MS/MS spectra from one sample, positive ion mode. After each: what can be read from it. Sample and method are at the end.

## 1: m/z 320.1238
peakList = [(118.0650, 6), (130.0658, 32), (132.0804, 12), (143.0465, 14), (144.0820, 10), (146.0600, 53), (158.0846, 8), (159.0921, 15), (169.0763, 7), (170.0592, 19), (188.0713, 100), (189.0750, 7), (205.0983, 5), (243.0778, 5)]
Fragment formulas: 188.0713 C11H10NO2+, 146.0600 C9H8NO+. Tentatively aspartyltryptophan, NC(CC(=O)O)C(=O)NC(Cc1c[nH]c2ccccc12)C(=O)O or a related isomer (C15H17N3O5, [M+H]+). Likely class: Carboxylic acids and derivatives. tR 1.9 min.
Ranked candidates for C15H17N3O5 [M+H]+: aspartyltryptophan, NC(CC(=O)O)C(=O)NC(Cc1c[nH]c2ccccc12)C(=O)O, p=0.62; NC(CC(=O)NC(Cc1c[nH]c2ccccc12)C(=O)O)C(=O)O, p=0.04; other, p=0.34

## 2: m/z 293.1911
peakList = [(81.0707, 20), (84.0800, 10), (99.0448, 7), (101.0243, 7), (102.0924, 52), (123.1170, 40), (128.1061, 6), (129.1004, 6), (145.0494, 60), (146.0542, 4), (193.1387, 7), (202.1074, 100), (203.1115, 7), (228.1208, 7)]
Small ions: 123.1170 C9H15+. Formula: undetermined. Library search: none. tR 3.2 min.

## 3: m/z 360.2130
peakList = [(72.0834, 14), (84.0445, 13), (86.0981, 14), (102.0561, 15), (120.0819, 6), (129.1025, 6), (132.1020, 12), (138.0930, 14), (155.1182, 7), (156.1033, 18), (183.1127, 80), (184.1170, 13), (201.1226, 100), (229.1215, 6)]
Small ions: 155.1182 C8H15N2O+, 132.1020 C6H14NO2+, 129.1025 C6H13N2O+, 84.0445 C4H6NO+. Formula: undetermined. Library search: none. tR 2.7 min.

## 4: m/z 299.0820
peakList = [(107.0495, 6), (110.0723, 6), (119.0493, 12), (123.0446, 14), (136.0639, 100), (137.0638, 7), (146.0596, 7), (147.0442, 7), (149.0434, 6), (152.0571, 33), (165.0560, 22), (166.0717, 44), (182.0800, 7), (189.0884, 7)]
Small ions: 107.0495 C7H7O+. Formula: undetermined. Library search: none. tR 0.5 min.

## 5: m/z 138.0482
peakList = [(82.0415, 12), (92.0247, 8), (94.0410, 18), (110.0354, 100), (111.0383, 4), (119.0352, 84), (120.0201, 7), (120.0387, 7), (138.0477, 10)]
Formula: undetermined. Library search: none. tR 0.4 min.

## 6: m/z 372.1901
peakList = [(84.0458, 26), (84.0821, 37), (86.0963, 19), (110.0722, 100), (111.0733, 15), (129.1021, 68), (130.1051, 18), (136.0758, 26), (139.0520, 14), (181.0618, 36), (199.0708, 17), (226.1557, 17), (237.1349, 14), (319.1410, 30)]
Fragment formulas: 226.1557 C11H20N3O2+, 199.0708 C8H11N2O4+, 136.0758 C8H10NO+, 129.1021 C6H13N2O+, 110.0722 C5H8N3+, 86.0963 C5H12N+. Tentative composition C18H27N3NaO4+. tR 3.2 min.

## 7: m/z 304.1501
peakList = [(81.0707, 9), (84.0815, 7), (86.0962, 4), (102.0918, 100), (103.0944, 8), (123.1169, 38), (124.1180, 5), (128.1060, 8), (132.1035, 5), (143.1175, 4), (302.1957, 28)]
Fragments: 143.1175 C7H15N2O+, 123.1169 C9H15+, 102.0918 C5H12NO+, 86.0962 C5H12N+, 84.0815 C5H10N+, 81.0707 C6H9+. Tentative composition C12H22N3O6+. tR 0.8 min.
Ranked candidates for C12H21N3O6 [M+H]+: Asp-Gly-Leu, CC(C)CC(NC(=O)CNC(=O)C(N)CC(=O)O)C(=O)O, p=0.21; Asp-Gly-Ile, CCC(C)C(NC(=O)CNC(=O)C(N)CC(=O)O)C(=O)O, p=0.08; other, p=0.71

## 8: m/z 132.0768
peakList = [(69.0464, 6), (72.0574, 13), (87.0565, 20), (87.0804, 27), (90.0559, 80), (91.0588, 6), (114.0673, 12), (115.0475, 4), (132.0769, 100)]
Mass differences fit H2O to 114.0673, CH3NO to 87.0565. Composition C4H10N3O2+; not identified further. Likely class: Carboxylic acids and derivatives. This scan alone may not settle the call. tR 0.3 min.

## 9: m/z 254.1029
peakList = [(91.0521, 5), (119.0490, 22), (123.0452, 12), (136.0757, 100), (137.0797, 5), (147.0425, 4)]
Main product ions: 136.0757 C8H10NO+, 119.0490 C8H7O+. [M+H]+ of C12H15NO5; best candidate, uncertain: N-Lactoyl-tyrosine (N-Lac-Tyr), CC(O)C(=O)NC(Cc1ccc(O)cc1)C(=O)O. Likely class: Carboxylic acids and derivatives. tR 1.7 min.
Ranked candidates for C12H15NO5 [M+H]+: N-Lactoyl-tyrosine (N-Lac-Tyr), CC(O)C(=O)NC(Cc1ccc(O)cc1)C(=O)O, p=0.67; other, p=0.33

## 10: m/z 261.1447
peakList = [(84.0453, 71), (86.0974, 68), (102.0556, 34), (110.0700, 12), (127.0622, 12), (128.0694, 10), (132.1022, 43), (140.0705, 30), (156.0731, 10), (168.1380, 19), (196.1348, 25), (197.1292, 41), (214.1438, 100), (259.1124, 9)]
Mass differences fit CH2O2 + H2O to 197.1292, C5H7NO3 to 132.1022. Main product ions: 86.0974 C5H12N+, 84.0453 C4H6NO+. Ion C11H21N2O5+, likely [M+H]+ of C11H20N2O5; structure open. Likely class: Carboxylic acids and derivatives. tR 0.7 min.
Ranked candidates for C11H20N2O5 [M+H]+: Glu-Leu, CC(C)CC(NC(=O)C(N)CCC(=O)O)C(=O)O, p=0.08; glutamylisoleucine, CCC(C)C(NC(=O)C(N)CCC(=O)O)C(=O)O, p=0.05; gamma-Glu-Ile, CCC(C)C(NC(=O)CCC(N)C(=O)O)C(=O)O, p=0.04; other, p=0.83

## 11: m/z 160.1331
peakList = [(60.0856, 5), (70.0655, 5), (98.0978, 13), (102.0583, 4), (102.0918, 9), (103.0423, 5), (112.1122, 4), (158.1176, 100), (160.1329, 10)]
Tentative composition C8H18NO2+. The call may need more than this one scan. tR 0.3 min.

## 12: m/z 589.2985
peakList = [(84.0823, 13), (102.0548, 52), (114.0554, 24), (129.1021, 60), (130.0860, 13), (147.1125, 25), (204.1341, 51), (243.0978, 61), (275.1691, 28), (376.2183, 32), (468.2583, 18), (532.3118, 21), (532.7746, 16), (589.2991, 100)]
Small ions: 147.1125 C6H15N2O2+, 129.1021 C6H13N2O+, 114.0554 C5H8NO2+, 102.0548 C4H8NO2+. Tentative formulas, best first: C28H41N6O8+ (71% of fragment height). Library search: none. tR 3.0 min.

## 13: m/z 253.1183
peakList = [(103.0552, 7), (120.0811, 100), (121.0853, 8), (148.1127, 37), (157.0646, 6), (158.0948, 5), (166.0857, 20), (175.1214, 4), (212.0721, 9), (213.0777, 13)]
Assigned ions: 166.0857 C9H12NO2+, 157.0646 C11H9O+, 148.1127 C10H14N+, 120.0811 C8H10N+, 103.0552 C8H7+. Tentatively Ser-phe, NC(CO)C(=O)NC(Cc1ccccc1)C(=O)O or a related isomer (C12H16N2O4, [M+H]+). Likely class: Carboxylic acids and derivatives. tR 0.8 min.
Ranked candidates for C12H16N2O4 [M+H]+: Ser-phe, NC(CO)C(=O)NC(Cc1ccccc1)C(=O)O, p=0.38; H-Phe-Ser-OH, NC(Cc1ccccc1)C(=O)NC(CO)C(=O)O, p=0.03; other, p=0.59

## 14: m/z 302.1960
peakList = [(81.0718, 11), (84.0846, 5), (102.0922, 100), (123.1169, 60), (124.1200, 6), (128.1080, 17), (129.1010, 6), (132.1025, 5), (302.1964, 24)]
Fragment formulas: 132.1025 C6H14NO2+, 128.1080 C7H14NO+, 123.1169 C9H15+, 102.0922 C5H12NO+. [M+H]+ of C15H27NO5; best candidate, uncertain: CC1(C)CC(OC(=O)CCC(=O)O)CC(C)(C)N1CCO. tR 0.9 min.
Ranked candidates for C15H27NO5 [M+H]+: CC1(C)CC(OC(=O)CCC(=O)O)CC(C)(C)N1CCO, p=0.64; CC1(C)CC(O)CC(C)(C)N1CCOC(=O)CCC(=O)O, p=0.05; CCON1C(C)(C)CC(OC(=O)CCC(=O)O)CC1(C)C, p=0.04; CC(O)N1C(C)(C)CC(OC(=O)CCC(=O)O)CC1(C)C, p=0.03; other, p=0.24

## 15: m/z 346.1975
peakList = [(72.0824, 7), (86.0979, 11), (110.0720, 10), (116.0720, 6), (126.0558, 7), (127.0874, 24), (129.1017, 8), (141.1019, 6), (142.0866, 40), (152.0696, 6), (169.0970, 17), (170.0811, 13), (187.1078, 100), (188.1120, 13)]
Fragments: 187.1078 C8H15N2O3+, 170.0811 C8H12NO3+, 169.0970 C8H13N2O2+, 142.0866 C7H12NO2+, 127.0874 C6H11N2O+, 110.0720 C5H8N3+. Tentatively Asp-Val-Leu, CC(C)CC(NC(=O)C(NC(=O)C(N)CC(=O)O)C(C)C)C(=O)O or a related isomer (C15H27N3O6, [M+H]+). Likely class: Polypeptides. tR 2.9 min.
Ranked candidates for C15H27N3O6 [M+H]+: Asp-Val-Leu, CC(C)CC(NC(=O)C(NC(=O)C(N)CC(=O)O)C(C)C)C(=O)O, p=0.17; Asp-Val-Ile, CCC(C)C(NC(=O)C(NC(=O)C(N)CC(=O)O)C(C)C)C(=O)O, p=0.08; other, p=0.75

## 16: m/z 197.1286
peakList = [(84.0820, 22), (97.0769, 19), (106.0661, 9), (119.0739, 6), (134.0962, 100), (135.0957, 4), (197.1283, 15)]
Fragment formulas: 134.0962 C9H12N+, 106.0661 C7H8N+, 97.0769 C5H9N2+. [M+H]+ of C10H16N2O2; best candidate, uncertain: alpha-Amino-1H-pyrrole-1-hexanoic acid, NC(CCCCn1cccc1)C(=O)O. Likely class: Carboxylic acids and derivatives. tR 1.0 min.
Ranked candidates for C10H16N2O2 [M+H]+: alpha-Amino-1H-pyrrole-1-hexanoic acid, NC(CCCCn1cccc1)C(=O)O, p=0.58; 2-amino-6-(1H-pyrrol-2-yl)hexanoic acid, NC(CCCCc1ccc[nH]1)C(=O)O, p=0.05; other, p=0.37

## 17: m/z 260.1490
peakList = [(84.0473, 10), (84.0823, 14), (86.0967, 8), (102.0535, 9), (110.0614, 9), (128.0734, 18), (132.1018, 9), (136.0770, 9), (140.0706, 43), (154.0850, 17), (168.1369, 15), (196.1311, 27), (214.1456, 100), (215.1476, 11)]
Tentative composition C12H22NO5+. The call may need more than this one scan. tR 0.8 min.

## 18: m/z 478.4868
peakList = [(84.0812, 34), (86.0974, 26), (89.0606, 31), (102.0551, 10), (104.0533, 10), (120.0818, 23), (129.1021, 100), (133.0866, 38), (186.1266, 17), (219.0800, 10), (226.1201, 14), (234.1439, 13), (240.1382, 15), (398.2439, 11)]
Small ions: 133.0866 C6H13O3+, 129.1021 C6H13N2O+, 102.0551 C4H8NO2+, 84.0812 C5H10N+. Commonly read as 133.0866 (polyethylene glycol unit), 84.0812 (lysine or pipecolate immonium), though other structures fit. Formula: undetermined. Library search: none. tR 3.6 min.

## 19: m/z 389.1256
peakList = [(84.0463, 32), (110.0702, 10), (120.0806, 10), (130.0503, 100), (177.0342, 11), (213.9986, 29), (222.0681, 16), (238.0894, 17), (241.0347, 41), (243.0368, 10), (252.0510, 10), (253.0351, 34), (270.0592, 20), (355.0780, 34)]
Small ions: 130.0503 C5H8NO3+, 120.0806 C8H10N+. Formula: undetermined. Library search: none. tR 3.5 min.

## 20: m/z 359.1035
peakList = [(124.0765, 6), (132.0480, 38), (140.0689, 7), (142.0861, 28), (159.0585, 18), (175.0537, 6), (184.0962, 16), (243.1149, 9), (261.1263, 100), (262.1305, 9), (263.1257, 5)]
Mass differences fit H3PO4 to 261.1263. Main product ions: 261.1263 C11H21N2O3S+, 184.0962 C9H14NO3+, 159.0585 C6H11N2OS+, 142.0861 C7H12NO2+, 132.0480 C5H10NOS+, 124.0765 C7H10NO+. [M+H]+ of C11H23N2O7PS, probably Phosphopantetheine, CC(C)(COP(=O)(O)O)C(O)C(=O)NCCC(=O)NCCS. tR 0.6 min.
Ranked candidates for C11H23N2O7PS [M+H]+: Phosphopantetheine, CC(C)(COP(=O)(O)O)C(O)C(=O)NCCC(=O)NCCS, p=0.78; other, p=0.22

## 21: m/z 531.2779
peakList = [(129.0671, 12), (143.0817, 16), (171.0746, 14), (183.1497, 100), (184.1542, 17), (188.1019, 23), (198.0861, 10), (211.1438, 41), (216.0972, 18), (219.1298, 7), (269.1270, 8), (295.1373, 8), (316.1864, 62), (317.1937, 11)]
Fragments: 316.1864 C14H26N3O5+, 183.1497 C10H19N2O+. Tentative composition C22H39N6O9+. tR 1.1 min.

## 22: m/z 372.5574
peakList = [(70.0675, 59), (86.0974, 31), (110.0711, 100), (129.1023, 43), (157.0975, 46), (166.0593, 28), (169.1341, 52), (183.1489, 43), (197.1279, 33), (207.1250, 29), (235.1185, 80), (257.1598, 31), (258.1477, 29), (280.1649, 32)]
Small ions: 169.1341 C9H17N2O+, 157.0975 C7H13N2O2+, 129.1023 C6H13N2O+, 110.0711 C5H8N3+. Commonly read as 110.0711 (histidine immonium), though other structures fit. Formula: undetermined. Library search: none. tR 3.5 min.

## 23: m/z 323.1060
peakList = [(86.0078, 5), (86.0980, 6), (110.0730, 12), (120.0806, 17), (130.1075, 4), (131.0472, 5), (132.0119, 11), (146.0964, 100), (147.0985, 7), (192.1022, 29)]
Tentative formulas, best first: C15H19N2O4S+ (63% of fragment height). Top candidate: [M+H]+ of C15H18N2O4S. Under C15H19N2O4S+: main product ions: 192.1022 C11H14NO2+, 146.0964 C10H12N+, 132.0119 C4H6NO2S+, 120.0806 C8H10N+. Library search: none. tR 3.1 min.

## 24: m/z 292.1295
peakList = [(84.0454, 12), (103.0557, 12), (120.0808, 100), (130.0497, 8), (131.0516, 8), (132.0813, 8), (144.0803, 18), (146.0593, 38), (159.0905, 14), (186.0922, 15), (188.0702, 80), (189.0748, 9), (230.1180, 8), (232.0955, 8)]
Small ions: 132.0813 C9H10N+, 130.0497 C5H8NO3+, 120.0808 C8H10N+. Commonly read as 120.0808 (phenylalanine immonium), though other structures fit. Formula: undetermined. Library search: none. tR 1.5 min.

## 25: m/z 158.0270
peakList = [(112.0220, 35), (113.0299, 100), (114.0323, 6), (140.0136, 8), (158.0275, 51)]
Mass differences fit CH2O2 to 112.0220. [M+H]+ of C6H7NO2S, probably Cc1ncsc1CC(=O)O. tR 0.6 min.
Ranked candidates for C6H7NO2S [M+H]+: Cc1ncsc1CC(=O)O, p=0.74; other, p=0.26

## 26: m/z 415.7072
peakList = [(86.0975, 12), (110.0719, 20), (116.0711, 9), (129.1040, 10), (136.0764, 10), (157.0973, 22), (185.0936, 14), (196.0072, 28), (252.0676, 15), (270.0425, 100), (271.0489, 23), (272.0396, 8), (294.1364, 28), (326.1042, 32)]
Small ions: 157.0973 C7H13N2O2+, 136.0764 C8H10NO+, 116.0711 C5H10NO2+. Formula: undetermined. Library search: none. tR 3.2 min.

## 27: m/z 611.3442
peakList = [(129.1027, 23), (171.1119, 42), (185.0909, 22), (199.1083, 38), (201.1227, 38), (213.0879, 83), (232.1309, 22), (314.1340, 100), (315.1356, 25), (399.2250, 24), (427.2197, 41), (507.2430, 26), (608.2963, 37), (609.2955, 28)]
Small ions: 129.1027 C6H13N2O+. Formula: undetermined. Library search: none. tR 3.5 min.

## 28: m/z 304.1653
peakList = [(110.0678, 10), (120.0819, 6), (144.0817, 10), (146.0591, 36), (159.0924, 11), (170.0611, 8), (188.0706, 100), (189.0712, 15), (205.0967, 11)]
Fragments: 205.0967 C11H13N2O2+, 188.0706 C11H10NO2+. Tentatively Val-trp, CC(C)C(N)C(=O)NC(Cc1c[nH]c2ccccc12)C(=O)O or a related isomer (C16H21N3O3, [M+H]+). Likely class: Carboxylic acids and derivatives. tR 2.9 min.
Ranked candidates for C16H21N3O3 [M+H]+: Val-trp, CC(C)C(N)C(=O)NC(Cc1c[nH]c2ccccc12)C(=O)O, p=0.62; 2-(2-aminopentanoylamino)-3-(1H-indol-3-yl)propanoic acid, CCCC(N)C(=O)NC(Cc1c[nH]c2ccccc12)C(=O)O, p=0.07; tryptophylvaline, CC(C)C(NC(=O)C(N)Cc1c[nH]c2ccccc12)C(=O)O, p=0.04; other, p=0.27

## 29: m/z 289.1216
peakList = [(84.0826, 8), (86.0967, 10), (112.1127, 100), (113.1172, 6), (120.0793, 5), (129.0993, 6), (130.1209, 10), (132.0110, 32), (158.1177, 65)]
Tentative formulas, best first: C12H21N2O4S+ (67% of fragment height). Top candidate: [M+H]+ of C12H20N2O4S. Under C12H21N2O4S+: assigned ions: 158.1177 C8H16NO2+, 132.0110 C4H6NO2S+, 112.1127 C7H14N+. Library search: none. tR 1.4 min.

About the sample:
Source given for the study: food metagenome
Instrument: maXis
Study design: Untargeted LC-MS/MS foodomics survey of many different foods (plants, meats, fish, teas, nuts) extracted with ethanol. Each sample is a different food item, so the design is a catalogue of food types rather than an intervention.
Preparation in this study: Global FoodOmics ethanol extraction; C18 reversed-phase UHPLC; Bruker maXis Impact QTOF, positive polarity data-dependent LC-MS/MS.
This injection: setting: food; food type: Mouse; extract: ethanol; method: C18 RP-UHPLC, positive mode, Bruker maXis Impact; material: adult mouse; meat
Title: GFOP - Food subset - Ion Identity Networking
